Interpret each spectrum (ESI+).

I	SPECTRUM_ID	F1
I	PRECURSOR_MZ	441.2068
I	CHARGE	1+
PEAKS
81.0705/49 C6H9+
83.0497/43 C5H7O+
89.0602/117 C4H9O2+
93.0703/44 C7H9+
95.0496/47 C6H7O+
95.0860/52 C7H11+
97.1016/36 C7H13+
99.0455/81
101.0601/34 C5H9O2+
103.0758/40 C5H11O2+
107.0859/65 C8H11+
109.0651/51 C7H9O+
109.1014/40 C8H13+
111.0807/41 C7H11O+
117.0913/39 C6H13O2+
123.0442/35 C7H7O2+
123.0821/39
125.0962/72 C8H13O+
127.0755/38 C7H11O2+
133.0860/85
149.0964/34 C10H13O+
153.0910/42 C9H13O2+
165.0908/36 C10H13O2+
197.0784/58 C8H14NaO4+
211.0942/65 C9H16NaO4+
253.1045/48 C11H18NaO5+
267.1205/57 C12H20NaO5+
441.2088/1000 C20H34NaO9+ precursor
Annotation: Best ion formula, uncertain: C20H34NaO9+. Retention time: 3.8 min.

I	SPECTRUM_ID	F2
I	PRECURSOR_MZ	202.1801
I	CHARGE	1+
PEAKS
81.0704/322 C6H9+
82.0741/23
83.0868/46
91.0554/34
93.0713/37
95.0870/60
97.1021/29
105.0347/34
105.0714/48
107.0871/45
109.1021/26
119.0857/61
123.1170/183 C9H15+ (C2H9NO2 lost)
133.1027/33
141.1273/418 C9H17O+ (C2H7NO lost)
142.1326/49
145.1032/66
147.1190/40
157.1031/55
159.1189/44
161.0982/44
175.0757/96
184.1695/393 C11H22NO+ (H2O lost)
185.0991/40
185.1535/1000 C11H21O2+ (NH3 lost)
186.1570/132
197.0152/42
202.1801/579 C11H24NO2+ precursor
Annotation: Tentatively N-(2-hydroxyethyl)nonanamide, CCCCCCCCC(=O)NCCO or a related isomer (C11H23NO2, [M+H]+). Retention time: 3.8 min.
Ranked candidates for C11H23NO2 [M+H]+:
0.41 N-(2-hydroxyethyl)nonanamide, CCCCCCCCC(=O)NCCO
0.05 2-aminoethyl nonanoate, CCCCCCCCC(=O)OCCN
0.54 not listed

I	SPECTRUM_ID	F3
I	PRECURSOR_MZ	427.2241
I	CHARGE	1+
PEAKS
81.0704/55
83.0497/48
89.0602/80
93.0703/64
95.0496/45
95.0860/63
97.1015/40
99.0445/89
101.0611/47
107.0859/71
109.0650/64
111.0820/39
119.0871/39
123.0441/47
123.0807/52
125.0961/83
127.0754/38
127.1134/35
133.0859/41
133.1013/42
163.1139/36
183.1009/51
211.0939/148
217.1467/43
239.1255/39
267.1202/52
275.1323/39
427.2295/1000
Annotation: By mass alone: 127.0754 C7H11O2+, 125.0961 C8H13O+, 123.0807 C8H11O+, 123.0441 C7H7O2+, 109.0650 C7H9O+, 107.0859 C8H11+, 99.0445 C5H7O2+, 97.1015 C7H13+, 95.0860 C7H11+, 95.0496 C6H7O+, 93.0703 C7H9+, 89.0602 C4H9O2+, 83.0497 C5H7O+, 81.0704 C6H9+. Possible markers: 89.0602 (polyethylene glycol unit). No formula scored well. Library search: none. Retention time: 3.8 min.

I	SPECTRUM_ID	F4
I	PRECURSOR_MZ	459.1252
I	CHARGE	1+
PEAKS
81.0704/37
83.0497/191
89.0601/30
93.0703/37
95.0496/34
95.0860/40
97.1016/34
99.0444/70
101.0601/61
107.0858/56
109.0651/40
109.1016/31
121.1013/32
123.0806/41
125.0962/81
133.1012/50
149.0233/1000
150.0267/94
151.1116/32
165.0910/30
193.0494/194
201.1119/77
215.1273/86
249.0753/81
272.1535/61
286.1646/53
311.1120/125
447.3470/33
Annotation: Formula candidates: C18H23N2O12+ (score 0.58, explains 96%). Top candidate: [M+H]+ of C18H22N2O12. If C18H23N2O12+: assigned ions: 311.1120 C15H19O7+, 249.0753 C13H13O5+, 215.1273 C11H19O4+, 201.1119 C10H17O4+, 193.0494 C10H9O4+, 149.0233 C8H5O3+, 125.0962 C8H13O+, 123.0806 C8H11O+, 107.0858 C8H11+, 101.0601 C5H9O2+, 99.0444 C5H7O2+, 83.0497 C5H7O+. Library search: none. Retention time: 3.8 min.

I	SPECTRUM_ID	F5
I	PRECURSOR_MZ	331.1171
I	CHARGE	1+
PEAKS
81.0704/195 C6H9+
85.0653/139 C5H9O+
93.0703/161 C7H9+
95.0859/177 C7H11+
99.0444/184 C5H7O2+
107.0858/118 C8H11+
109.0650/196 C7H9O+
109.1014/130 C8H13+
123.0806/211 C8H11O+
125.0962/200 C8H13O+
127.0754/96 C7H11O2+
133.1011/164
135.0822/108
137.0597/471 C8H9O2+
141.0909/95 C8H13O2+
149.0596/244 C9H9O2+
151.1117/204 C10H15O+
167.0702/490 C9H11O3+
169.1221/179
175.1115/179 C12H15O+
183.0830/105
189.1146/87
211.0750/137 C14H11O2+
215.1433/112 C15H19O+
233.1533/283
251.1638/793
288.0986/146 C16H16O5+•
331.1171/1000 C18H19O6+ precursor
Annotation: Likely formula C18H18O6 ([M+H]+, ion C18H19O6+). A better scan would help confirm this. Retention time: 3.9 min.

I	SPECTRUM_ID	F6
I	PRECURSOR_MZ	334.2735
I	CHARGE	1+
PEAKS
81.0705/33 C6H9+
83.0496/24 C5H7O+
85.0653/31 C5H9O+
91.0547/446 C7H7+
92.0579/37
93.0703/46 C7H9+
95.0861/50 C7H11+
99.0443/38 C5H7O2+
101.0601/24 C5H9O2+
105.0702/25 C8H9+
107.0858/44 C8H11+
109.0651/31 C7H9O+
109.1015/28 C8H13+
119.0857/278 C9H11+
120.0888/33
123.0805/36 C8H11O+
125.0964/31 C8H13O+
133.1013/29
137.0598/34 C8H9O2+
145.1010/36 C11H13+
147.1166/26 C11H15+
151.1118/26 C10H15O+
167.0700/31
168.0733/28
214.1798/29 C12H24NO2+
242.2110/253 C14H28NO2+ (C7H8 lost)
243.2147/51
334.2737/1000 C21H36NO2+ precursor
Annotation: Likely formula C21H36NO2 ([M]+, ion C21H36NO2+). Retention time: 3.9 min.
Ranked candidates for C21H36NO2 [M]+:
0.21 C[N+](C)(CCCCCCCCCCCC(=O)O)Cc1ccccc1 (in silico)
0.79 not listed

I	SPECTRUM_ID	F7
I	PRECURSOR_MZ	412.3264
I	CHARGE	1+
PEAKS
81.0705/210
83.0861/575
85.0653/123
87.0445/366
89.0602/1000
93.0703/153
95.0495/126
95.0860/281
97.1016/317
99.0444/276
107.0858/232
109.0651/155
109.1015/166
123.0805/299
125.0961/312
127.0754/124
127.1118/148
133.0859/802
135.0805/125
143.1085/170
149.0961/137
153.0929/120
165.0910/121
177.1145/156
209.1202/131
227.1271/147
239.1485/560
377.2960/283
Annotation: By mass alone: 127.1118 C8H15O+, 125.0961 C8H13O+, 123.0805 C8H11O+, 109.1015 C8H13+, 109.0651 C7H9O+, 107.0858 C8H11+, 99.0444 C5H7O2+, 97.1016 C7H13+, 95.0860 C7H11+, 95.0495 C6H7O+, 93.0703 C7H9+, 89.0602 C4H9O2+, 87.0445 C4H7O2+, 85.0653 C5H9O+, 83.0861 C6H11+, 81.0705 C6H9+. Possible markers: 89.0602 (polyethylene glycol unit). No formula scored well. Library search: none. Retention time: 3.9 min.

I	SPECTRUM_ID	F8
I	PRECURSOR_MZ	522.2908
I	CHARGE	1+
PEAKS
81.0704/150 C6H9+
83.0497/260 C5H7O+
83.0869/179
89.0602/265 C4H9O2+
93.0704/191 C7H9+
97.1016/505 C7H13+
99.0444/162 C5H7O2+
107.0859/303 C8H11+
109.0651/160 C7H9O+
109.1015/145 C8H13+
111.0443/1000 C6H7O2+
123.0807/151 C8H11O+
125.0961/896 C8H13O+
133.0860/147
133.1011/146
135.0806/190 C9H11O+
143.1066/158 C8H15O2+
153.0909/166 C9H13O2+
171.1015/263 C9H15O3+
189.1119/883 C9H17O4+
227.1273/557 C12H19O4+
245.1421/279 C15H19NO2+•
299.1485/499 C15H23O6+
317.1650/282
469.2425/567 C24H37O9+ (2 H2O + NH3 lost)
470.2462/211
487.2535/437 C24H39O10+ (H2O + NH3 lost)
488.2579/154
Annotation: Best ion formula, uncertain: C24H44NO11+. Retention time: 3.9 min.

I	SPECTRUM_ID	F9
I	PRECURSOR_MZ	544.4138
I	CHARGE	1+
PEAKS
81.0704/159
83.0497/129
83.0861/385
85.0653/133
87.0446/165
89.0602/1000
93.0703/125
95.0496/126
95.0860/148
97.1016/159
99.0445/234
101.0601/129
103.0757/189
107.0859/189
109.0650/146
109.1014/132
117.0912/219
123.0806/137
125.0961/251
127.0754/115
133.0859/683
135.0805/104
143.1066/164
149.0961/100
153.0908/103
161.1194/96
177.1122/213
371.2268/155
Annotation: By mass alone: 135.0805 C9H11O+, 127.0754 C7H11O2+, 125.0961 C8H13O+, 123.0806 C8H11O+, 117.0912 C6H13O2+, 109.1014 C8H13+, 109.0650 C7H9O+, 107.0859 C8H11+, 103.0757 C5H11O2+, 101.0601 C5H9O2+, 99.0445 C5H7O2+, 97.1016 C7H13+, 95.0860 C7H11+, 95.0496 C6H7O+, 93.0703 C7H9+, 89.0602 C4H9O2+, 87.0446 C4H7O2+, 85.0653 C5H9O+, 83.0861 C6H11+, 83.0497 C5H7O+, 81.0704 C6H9+. Possible markers: 89.0602 (polyethylene glycol unit). No formula scored well. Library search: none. Retention time: 3.9 min.

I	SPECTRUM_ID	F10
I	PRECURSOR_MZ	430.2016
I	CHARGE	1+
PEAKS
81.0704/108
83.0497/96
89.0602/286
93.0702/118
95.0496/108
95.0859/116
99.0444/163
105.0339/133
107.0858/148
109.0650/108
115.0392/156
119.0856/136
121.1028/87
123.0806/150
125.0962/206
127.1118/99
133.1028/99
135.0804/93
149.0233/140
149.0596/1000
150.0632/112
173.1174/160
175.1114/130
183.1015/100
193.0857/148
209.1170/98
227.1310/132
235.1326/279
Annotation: Formula candidates: C27H28NO4+ (score 0.81, explains 96%). Top candidate: [M+H]+ of C27H27NO4. If C27H28NO4+: main product ions: 235.1326 C14H19O3+, 209.1170 C12H17O3+, 193.0857 C11H13O3+, 183.1015 C10H15O3+, 175.1114 C12H15O+, 173.1174 C9H17O3+, 149.0596 C9H9O2+, 149.0233 C8H5O3+, 135.0804 C9H11O+, 127.1118 C8H15O+, 125.0962 C8H13O+, 123.0806 C8H11O+, 119.0856 C9H11+, 115.0392 C5H7O3+, 109.0650 C7H9O+, 107.0858 C8H11+, 105.0339 C7H5O+, 99.0444 C5H7O2+, 95.0859 C7H11+, 95.0496 C6H7O+, 93.0702 C7H9+, 83.0497 C5H7O+, 81.0704 C6H9+. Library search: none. Retention time: 4.0 min.

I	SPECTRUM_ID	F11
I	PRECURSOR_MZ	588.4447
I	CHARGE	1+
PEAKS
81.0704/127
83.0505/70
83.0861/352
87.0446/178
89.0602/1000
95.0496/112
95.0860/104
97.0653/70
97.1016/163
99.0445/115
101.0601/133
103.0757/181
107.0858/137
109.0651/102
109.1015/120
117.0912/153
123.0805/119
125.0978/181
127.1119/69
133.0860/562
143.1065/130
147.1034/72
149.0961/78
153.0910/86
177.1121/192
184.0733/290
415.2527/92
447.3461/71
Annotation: By mass alone: 127.1119 C8H15O+, 123.0805 C8H11O+, 117.0912 C6H13O2+, 109.1015 C8H13+, 109.0651 C7H9O+, 107.0858 C8H11+, 103.0757 C5H11O2+, 101.0601 C5H9O2+, 99.0445 C5H7O2+, 97.1016 C7H13+, 97.0653 C6H9O+, 95.0860 C7H11+, 95.0496 C6H7O+, 89.0602 C4H9O2+, 87.0446 C4H7O2+, 83.0861 C6H11+, 81.0704 C6H9+. Possible markers: 89.0602 (polyethylene glycol unit). Formula candidates: C32H62NO8+ (score 0.21, explains 95%). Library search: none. Retention time: 4.0 min.

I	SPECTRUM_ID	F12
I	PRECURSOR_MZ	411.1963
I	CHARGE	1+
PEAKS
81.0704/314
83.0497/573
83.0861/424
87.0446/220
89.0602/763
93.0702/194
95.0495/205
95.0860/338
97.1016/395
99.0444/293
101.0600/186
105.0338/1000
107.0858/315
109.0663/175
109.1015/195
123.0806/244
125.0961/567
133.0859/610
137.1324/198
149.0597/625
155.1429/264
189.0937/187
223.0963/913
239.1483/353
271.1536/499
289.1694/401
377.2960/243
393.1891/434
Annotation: Formula candidates: C16H31N2O10+ (score 0.62, explains 92%). Top candidate: [M+H]+ of C16H30N2O10. If C16H31N2O10+: peaks explained: 393.1891 C16H29N2O9+, 271.1536 C14H23O5+, 239.1483 C10H23O6+, 223.0963 C12H15O4+, 155.1429 C10H19O+, 149.0597 C9H9O2+, 137.1324 C10H17+, 125.0961 C8H13O+, 123.0806 C8H11O+, 109.1015 C8H13+, 107.0858 C8H11+, 105.0338 C7H5O+, 101.0600 C5H9O2+, 99.0444 C5H7O2+, 97.1016 C7H13+, 95.0860 C7H11+, 95.0495 C6H7O+, 93.0702 C7H9+, 89.0602 C4H9O2+, 87.0446 C4H7O2+, 83.0861 C6H11+, 83.0497 C5H7O+, 81.0704 C6H9+. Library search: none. Retention time: 4.0 min.

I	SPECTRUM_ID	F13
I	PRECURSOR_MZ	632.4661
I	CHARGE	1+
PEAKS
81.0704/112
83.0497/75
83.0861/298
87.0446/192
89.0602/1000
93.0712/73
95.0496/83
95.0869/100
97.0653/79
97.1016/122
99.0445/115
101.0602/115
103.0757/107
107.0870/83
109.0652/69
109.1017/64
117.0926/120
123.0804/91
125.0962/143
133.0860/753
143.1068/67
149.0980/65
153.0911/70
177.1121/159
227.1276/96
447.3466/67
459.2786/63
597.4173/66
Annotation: By mass alone: 143.1068 C8H15O2+, 125.0962 C8H13O+, 109.1017 C8H13+, 109.0652 C7H9O+, 103.0757 C5H11O2+, 101.0602 C5H9O2+, 99.0445 C5H7O2+, 97.1016 C7H13+, 97.0653 C6H9O+, 95.0496 C6H7O+, 89.0602 C4H9O2+, 87.0446 C4H7O2+, 83.0861 C6H11+, 83.0497 C5H7O+, 81.0704 C6H9+. Possible markers: 89.0602 (polyethylene glycol unit). No formula scored well. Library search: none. Retention time: 4.0 min.

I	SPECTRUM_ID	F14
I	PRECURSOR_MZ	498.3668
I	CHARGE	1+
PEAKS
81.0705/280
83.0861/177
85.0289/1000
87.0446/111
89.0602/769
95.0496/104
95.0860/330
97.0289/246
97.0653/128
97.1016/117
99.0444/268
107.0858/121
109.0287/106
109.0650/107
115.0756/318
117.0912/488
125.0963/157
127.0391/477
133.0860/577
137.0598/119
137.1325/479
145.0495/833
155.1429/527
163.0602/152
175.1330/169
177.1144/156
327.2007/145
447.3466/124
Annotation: By mass alone: 137.1325 C10H17+, 127.0391 C6H7O3+, 125.0963 C8H13O+, 117.0912 C6H13O2+, 115.0756 C6H11O2+, 109.0650 C7H9O+, 109.0287 C6H5O2+, 107.0858 C8H11+, 99.0444 C5H7O2+, 97.1016 C7H13+, 97.0653 C6H9O+, 97.0289 C5H5O2+, 95.0860 C7H11+, 95.0496 C6H7O+, 89.0602 C4H9O2+, 87.0446 C4H7O2+, 85.0289 C4H5O2+, 83.0861 C6H11+, 81.0705 C6H9+. Possible markers: 89.0602 (polyethylene glycol unit). No formula scored well. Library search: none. Retention time: 4.0 min.

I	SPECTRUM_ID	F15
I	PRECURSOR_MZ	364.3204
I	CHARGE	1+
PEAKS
81.0705/158 C6H9+
83.0861/86 C6H11+
85.0654/61 C5H9O+
89.0602/58
91.0547/203 C7H7+
93.0704/74 C7H9+
95.0496/46 C6H7O+
95.0860/179 C7H11+
97.1016/89 C7H13+
99.0455/71
99.0808/68 C6H11O+
107.0871/65
109.0651/51 C7H9O+
109.1015/138 C8H13+
117.0701/140 C9H9+
119.0857/145 C9H11+
123.1170/48 C9H15+
125.0964/71 C8H13O+
135.0805/49 C9H11O+
136.1120/151 C9H14N+
137.1324/64 C10H17+
149.0962/48 C10H13O+
155.1431/185 C10H19O+
167.0704/60
168.0738/50
177.0905/68 C11H13O2+
211.2055/83 C14H27O+
364.3207/1000 C23H42NO2+ precursor
Annotation: Best ion formula, uncertain: C23H42NO2+. Retention time: 4.0 min.

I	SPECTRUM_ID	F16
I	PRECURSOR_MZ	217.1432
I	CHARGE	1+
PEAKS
79.0548/90 C6H7+
81.0705/62 C6H9+
83.0497/22
83.0861/200 C6H11+
91.0547/23
93.0703/95 C7H9+
95.0861/19
97.1016/761 C7H13+
98.1049/69
107.0859/334 C8H11+
108.0892/30
109.1014/39
111.0807/28
117.0700/23
125.0962/1000 C8H13O+ (C3H8O3 lost)
126.0996/101
135.0805/269 C9H11O+ (C2H10O3 lost)
136.0839/37
143.1066/48 C8H15O2+ (C3H6O2 lost)
153.0910/215 C9H13O2+ (C2H8O2 lost)
154.0943/32
159.1169/32
171.1016/68 C9H15O3+ (C2H6O lost)
171.1378/102 C10H19O2+ (CH2O2 lost)
172.1408/15
189.1118/60 C9H17O4+ (C2H4 lost)
199.1320/16
217.1431/377 C11H21O4+ precursor
Annotation: Tentatively azelaic acid monoethyl ester, CCOC(=O)CCCCCCCC(=O)O (C11H20O4, [M+H]+). Retention time: 4.0 min.
Ranked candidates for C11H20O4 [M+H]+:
0.55 azelaic acid monoethyl ester, CCOC(=O)CCCCCCCC(=O)O
0.03 Undecanedioic acid, O=C(O)CCCCCCCCCC(=O)O
0.42 not listed

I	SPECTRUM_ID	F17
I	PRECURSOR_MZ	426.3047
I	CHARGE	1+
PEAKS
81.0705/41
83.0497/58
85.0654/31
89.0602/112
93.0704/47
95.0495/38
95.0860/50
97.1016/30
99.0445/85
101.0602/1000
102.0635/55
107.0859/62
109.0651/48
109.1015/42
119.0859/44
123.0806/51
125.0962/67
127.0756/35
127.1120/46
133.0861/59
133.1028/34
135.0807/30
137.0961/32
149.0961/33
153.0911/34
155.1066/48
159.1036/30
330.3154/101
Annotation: Formula candidates: C24H44NO3S+ (score 0.57, explains 96%). Top candidate: [M+H]+ of C24H43NO3S. If C24H44NO3S+: fragment formulas: 330.3154 C23H40N+, 155.1066 C9H15O2+, 127.1120 C8H15O+, 125.0962 C8H13O+, 123.0806 C8H11O+, 119.0859 C9H11+, 109.1015 C8H13+, 109.0651 C7H9O+, 107.0859 C8H11+, 101.0602 C5H9O2+, 99.0445 C5H7O2+, 95.0860 C7H11+, 93.0704 C7H9+, 83.0497 C5H7O+, 81.0705 C6H9+. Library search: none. Retention time: 4.0 min.

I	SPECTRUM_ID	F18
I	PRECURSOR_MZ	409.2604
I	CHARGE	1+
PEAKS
81.0705/242 C6H9+
83.0498/148 C5H7O+
85.0653/215 C5H9O+
89.0603/154
93.0703/143 C7H9+
95.0497/143 C6H7O+
95.0860/293 C7H11+
97.0652/146 C6H9O+
99.0445/276 C5H7O2+
101.0601/400 C5H9O2+
107.0859/257 C8H11+
109.0652/190 C7H9O+
109.1017/167 C8H13+
119.0859/129 C9H11+
121.1013/140 C9H13+
123.0807/233 C8H11O+
125.0961/309 C8H13O+
127.0753/120 C7H11O2+
127.1118/201 C8H15O+
133.1010/123
135.0804/132 C9H11O+
137.1325/201 C10H17+
149.0963/144 C10H13O+
153.0909/116 C9H13O2+
155.1068/161 C9H15O2+
155.1430/1000 C10H19O+
163.1118/127 C11H15O+
409.2637/291 C23H37O6+ precursor
Annotation: Best ion formula, uncertain: C23H37O6+. This spectrum alone may not be enough to confirm it. Retention time: 4.0 min.

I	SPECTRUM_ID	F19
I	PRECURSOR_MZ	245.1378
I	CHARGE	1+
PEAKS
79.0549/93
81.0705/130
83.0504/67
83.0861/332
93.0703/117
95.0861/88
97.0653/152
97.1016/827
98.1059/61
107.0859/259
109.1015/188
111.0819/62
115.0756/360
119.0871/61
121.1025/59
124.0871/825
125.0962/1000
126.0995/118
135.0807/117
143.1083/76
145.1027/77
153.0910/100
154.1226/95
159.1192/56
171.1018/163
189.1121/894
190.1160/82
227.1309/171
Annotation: Mass differences fit C6H10O5 to 83.0861. Formula candidates: C12H21O5+ (score 0.90, explains 77%). Top candidate: [M+H]+ of C12H20O5. If C12H21O5+: peaks explained: 189.1121 C9H17O4+, 171.1018 C9H15O3+, 153.0910 C9H13O2+, 135.0807 C9H11O+, 125.0962 C8H13O+, 115.0756 C6H11O2+, 109.1015 C8H13+, 107.0859 C8H11+, 97.1016 C7H13+, 97.0653 C6H9O+, 95.0861 C7H11+, 93.0703 C7H9+, 83.0861 C6H11+, 81.0705 C6H9+, 79.0549 C6H7+. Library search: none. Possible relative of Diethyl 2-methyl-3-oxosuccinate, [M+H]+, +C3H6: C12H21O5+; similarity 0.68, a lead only. Retention time: 4.1 min.

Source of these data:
Source given for the study: environmental samples
Mass spectrometer: Q-Exactive
Preparation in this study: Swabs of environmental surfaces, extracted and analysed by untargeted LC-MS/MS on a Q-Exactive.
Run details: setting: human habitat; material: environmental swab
Study: MS Human Habitat Group 2
